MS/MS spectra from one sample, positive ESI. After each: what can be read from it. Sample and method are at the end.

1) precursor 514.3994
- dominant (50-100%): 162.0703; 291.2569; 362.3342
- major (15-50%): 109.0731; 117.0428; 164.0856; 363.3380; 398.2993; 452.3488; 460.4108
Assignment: Unassigned. Retention time: 5.6 min.

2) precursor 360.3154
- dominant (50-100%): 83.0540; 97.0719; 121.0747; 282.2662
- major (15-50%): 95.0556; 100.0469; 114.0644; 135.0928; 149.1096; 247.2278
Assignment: Not annotated. Retention time: 5.8 min.

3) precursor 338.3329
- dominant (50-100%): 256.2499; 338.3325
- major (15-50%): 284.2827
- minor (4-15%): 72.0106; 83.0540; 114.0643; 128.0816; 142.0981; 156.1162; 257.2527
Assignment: Low-mass fragments fit 128.0816 C5H10N3O+. Retention time: 6.2 min.

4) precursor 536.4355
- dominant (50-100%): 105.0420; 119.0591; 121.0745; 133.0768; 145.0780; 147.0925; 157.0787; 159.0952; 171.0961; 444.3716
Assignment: No annotation. Retention time: 6.2 min.

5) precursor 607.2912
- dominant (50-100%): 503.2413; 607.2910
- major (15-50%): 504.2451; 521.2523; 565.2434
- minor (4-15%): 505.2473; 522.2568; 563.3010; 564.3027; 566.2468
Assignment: Mass differences fit C3H6 to 565.2434, CO2 to 563.3010. Retention time: 6.3 min.

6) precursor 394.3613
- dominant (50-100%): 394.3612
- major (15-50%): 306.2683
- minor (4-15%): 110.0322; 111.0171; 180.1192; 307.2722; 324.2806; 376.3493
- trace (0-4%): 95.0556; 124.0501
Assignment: Mass differences fit H2O to 376.3493. Low-mass fragments fit 124.0501 C5H6N3O+. Retention time: 6.3 min.

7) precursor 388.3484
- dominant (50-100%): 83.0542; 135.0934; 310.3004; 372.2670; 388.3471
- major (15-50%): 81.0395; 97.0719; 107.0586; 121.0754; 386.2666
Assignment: Mass differences fit C6H6 to 310.3004. Retention time: 6.5 min.

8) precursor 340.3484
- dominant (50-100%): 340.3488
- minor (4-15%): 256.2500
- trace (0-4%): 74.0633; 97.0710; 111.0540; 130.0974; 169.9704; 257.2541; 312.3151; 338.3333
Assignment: Low-mass fragments fit 130.0974 C5H12N3O+. Retention time: 6.6 min.

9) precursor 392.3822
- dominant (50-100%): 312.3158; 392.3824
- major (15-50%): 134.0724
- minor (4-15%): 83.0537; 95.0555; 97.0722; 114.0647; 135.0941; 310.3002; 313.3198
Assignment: Unassigned. Retention time: 6.6 min.

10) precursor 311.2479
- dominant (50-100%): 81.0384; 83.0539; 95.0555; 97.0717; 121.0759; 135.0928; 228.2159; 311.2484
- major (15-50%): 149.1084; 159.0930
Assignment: Low-mass fragments fit 121.0759 C7H9N2+. Retention time: 6.8 min.

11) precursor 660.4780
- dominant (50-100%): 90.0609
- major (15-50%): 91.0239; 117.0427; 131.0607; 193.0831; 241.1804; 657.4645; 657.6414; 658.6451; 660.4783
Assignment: Low-mass fragments fit 131.0607 C8H7N2+. Retention time: 6.8 min.

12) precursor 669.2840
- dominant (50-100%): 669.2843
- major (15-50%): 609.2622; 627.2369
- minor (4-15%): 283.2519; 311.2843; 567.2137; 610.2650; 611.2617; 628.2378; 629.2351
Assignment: Mass differences fit C3H6 to 627.2369, C2H4O2 to 609.2622. Retention time: 6.9 min.

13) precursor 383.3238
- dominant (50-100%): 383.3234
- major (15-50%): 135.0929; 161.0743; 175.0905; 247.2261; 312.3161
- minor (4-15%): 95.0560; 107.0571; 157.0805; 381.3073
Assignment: Not annotated. Retention time: 6.9 min.

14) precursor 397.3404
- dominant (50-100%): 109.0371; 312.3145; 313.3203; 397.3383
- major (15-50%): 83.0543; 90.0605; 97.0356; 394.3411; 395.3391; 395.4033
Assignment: Unassigned. Retention time: 7.1 min.

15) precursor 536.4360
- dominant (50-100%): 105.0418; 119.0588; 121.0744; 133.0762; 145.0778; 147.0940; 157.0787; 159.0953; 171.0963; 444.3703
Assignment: Low-mass fragments fit 133.0762 C8H9N2+. Retention time: 7.1 min.

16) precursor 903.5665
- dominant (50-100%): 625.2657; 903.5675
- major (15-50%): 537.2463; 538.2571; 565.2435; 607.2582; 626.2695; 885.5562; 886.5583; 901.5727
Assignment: Best ion formula, uncertain: C55H75N4O7+. The call may need more than this one scan. Retention time: 7.2 min.
Peaks:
903.5675: C55H75N4O7+ (precursor)
886.5583: C55H74N4O6+•
625.2657: C35H37N4O7+
607.2582: C37H37NO7+•
565.2435: C33H33N4O5+
537.2463: C29H35N3O7+•

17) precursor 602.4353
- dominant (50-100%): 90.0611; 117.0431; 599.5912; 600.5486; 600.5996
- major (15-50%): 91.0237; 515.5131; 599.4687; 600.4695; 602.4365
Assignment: Unknown. Retention time: 7.5 min.

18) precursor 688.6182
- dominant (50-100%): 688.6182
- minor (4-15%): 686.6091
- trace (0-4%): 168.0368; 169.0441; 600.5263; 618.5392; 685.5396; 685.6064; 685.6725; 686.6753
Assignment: Likely inorganic or metal-containing ion. A better scan would help confirm this. Retention time: 7.6 min.

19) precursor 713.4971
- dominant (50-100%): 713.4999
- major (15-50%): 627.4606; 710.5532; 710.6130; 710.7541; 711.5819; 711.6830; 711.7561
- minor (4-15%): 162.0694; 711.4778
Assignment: Not annotated. Retention time: 7.7 min.

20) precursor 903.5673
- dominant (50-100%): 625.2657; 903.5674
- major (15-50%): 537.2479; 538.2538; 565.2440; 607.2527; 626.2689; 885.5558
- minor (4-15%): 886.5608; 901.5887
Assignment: Best ion formula, uncertain: C55H75N4O7+. The call may need more than this one scan. Retention time: 7.8 min.
Peaks:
903.5674: C55H75N4O7+ (precursor)
885.5558: C55H73N4O6+
625.2657: C35H37N4O7+
565.2440: C33H33N4O5+
538.2538: C29H36N3O7+
537.2479: C32H33N4O4+

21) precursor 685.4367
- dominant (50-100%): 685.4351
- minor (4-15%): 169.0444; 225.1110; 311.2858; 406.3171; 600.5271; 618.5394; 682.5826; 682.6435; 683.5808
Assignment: Composition C42H63NaO4P+; not identified further. Another ion of the same compound would help confirm this. Retention time: 8.0 min.

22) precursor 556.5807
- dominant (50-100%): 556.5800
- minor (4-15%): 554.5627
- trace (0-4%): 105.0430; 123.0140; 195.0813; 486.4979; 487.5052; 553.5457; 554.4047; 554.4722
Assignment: Best ion formula, uncertain: C39H74N+. A better scan would help confirm this. Retention time: 8.4 min.

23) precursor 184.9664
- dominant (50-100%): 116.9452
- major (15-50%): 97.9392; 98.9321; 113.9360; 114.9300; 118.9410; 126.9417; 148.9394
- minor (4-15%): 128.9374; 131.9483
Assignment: Likely inorganic or metal-containing ion. Retention time: 9.9 min.

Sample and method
Species: Moorena bouillonii
Instrument: impact HD
Shrimp association: nonshrimp
Material: cyanobacterial biomass
Setting: Guam
Extract: dichloromethane-methanol (2:1)
Latitude and longitude as deposited: 13.44 N, 144.64 E
Study: Moorena bouillonii extracts
MassIVE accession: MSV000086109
